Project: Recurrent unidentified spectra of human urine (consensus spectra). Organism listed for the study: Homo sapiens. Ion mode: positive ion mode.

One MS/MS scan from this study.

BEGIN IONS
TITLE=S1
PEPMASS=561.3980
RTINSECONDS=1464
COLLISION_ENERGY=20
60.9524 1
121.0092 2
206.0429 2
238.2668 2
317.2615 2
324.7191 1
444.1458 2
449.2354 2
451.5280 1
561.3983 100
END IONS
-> The ion is C28H58NaO9+. Another ion of the same compound would help confirm this.
